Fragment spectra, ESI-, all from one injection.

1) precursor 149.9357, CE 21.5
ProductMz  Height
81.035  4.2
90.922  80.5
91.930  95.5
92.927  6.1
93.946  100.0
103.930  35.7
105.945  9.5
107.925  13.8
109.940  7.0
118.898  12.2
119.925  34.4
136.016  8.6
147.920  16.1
Reads as inorganic or metal-containing ion. RT = 1.3 min

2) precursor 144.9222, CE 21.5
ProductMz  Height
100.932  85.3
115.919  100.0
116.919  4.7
Reads as inorganic or metal-containing ion. RT = 1.3 min

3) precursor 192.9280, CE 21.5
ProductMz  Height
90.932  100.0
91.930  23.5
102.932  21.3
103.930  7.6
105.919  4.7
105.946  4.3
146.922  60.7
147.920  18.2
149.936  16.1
Reads as inorganic or metal-containing ion. RT = 1.3 min

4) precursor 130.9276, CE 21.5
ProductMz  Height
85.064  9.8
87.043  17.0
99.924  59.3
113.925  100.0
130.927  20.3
Reads as inorganic or metal-containing ion. RT = 1.3 min

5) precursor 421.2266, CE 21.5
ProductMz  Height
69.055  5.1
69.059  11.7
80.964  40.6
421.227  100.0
Likely formula C20H38O7S ([M-H]-, ion C20H37O7S-). RT = 1.3 min

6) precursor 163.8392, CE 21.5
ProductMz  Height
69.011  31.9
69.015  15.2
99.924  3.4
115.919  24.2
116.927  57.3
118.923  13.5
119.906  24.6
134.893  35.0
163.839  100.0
Reads as inorganic or metal-containing ion. RT = 1.3 min

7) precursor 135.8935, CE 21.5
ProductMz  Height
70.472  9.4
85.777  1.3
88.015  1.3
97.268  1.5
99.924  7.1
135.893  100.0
Reads as inorganic or metal-containing ion. This scan alone may not settle the call. RT = 1.3 min

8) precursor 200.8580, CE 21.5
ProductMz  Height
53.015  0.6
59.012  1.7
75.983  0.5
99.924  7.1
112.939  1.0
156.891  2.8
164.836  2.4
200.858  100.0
Reads as inorganic or metal-containing ion. The spectrum may be mixed. RT = 1.3 min

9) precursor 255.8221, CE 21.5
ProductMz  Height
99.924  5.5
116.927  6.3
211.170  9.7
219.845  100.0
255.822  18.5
Reads as inorganic or metal-containing ion. RT = 1.3 min

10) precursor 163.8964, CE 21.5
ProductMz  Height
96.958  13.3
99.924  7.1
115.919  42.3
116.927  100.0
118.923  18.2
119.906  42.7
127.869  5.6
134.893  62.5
Reads as inorganic or metal-containing ion. RT = 1.2 min

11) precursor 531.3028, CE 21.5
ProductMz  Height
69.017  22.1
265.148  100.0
Tentative composition C24H51O8S2-. This ion alone may not settle the call. RT = 1.3 min

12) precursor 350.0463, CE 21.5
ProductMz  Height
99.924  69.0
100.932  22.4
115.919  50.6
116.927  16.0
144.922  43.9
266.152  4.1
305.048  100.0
Reads as inorganic or metal-containing ion. RT = 1.3 min

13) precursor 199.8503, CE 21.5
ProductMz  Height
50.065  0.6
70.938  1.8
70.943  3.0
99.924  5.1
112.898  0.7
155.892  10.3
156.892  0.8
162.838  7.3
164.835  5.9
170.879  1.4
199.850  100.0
Reads as inorganic or metal-containing ion. The spectrum may be mixed. RT = 1.3 min

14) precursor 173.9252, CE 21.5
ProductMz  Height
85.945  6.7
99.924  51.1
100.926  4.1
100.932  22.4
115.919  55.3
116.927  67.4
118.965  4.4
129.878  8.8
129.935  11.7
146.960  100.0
Reads as inorganic or metal-containing ion. RT = 1.3 min

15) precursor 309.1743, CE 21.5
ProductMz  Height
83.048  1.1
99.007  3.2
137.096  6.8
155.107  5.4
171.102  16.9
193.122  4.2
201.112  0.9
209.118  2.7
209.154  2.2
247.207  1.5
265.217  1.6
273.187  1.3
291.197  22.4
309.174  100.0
Tentative composition C14H29O5S-. This spectrum alone may not be enough to confirm it. The spectrum may be mixed. RT = 1.3 min

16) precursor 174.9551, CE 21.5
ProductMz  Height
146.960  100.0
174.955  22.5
Reads as inorganic or metal-containing ion. RT = 1.3 min

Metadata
Source: Solanum lycopersicum
MS platform: Thermo Q Exactive Plus Orbitrap
Study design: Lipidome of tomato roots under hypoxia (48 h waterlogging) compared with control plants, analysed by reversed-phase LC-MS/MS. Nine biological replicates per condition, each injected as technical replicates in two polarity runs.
Sample metadata: extract: isopropanol/chloroform/methanol lipid extraction; method: C30 reversed phase, negative mode; material: roots; treatment: control (no waterlogging); strain: Moneymaker
Project: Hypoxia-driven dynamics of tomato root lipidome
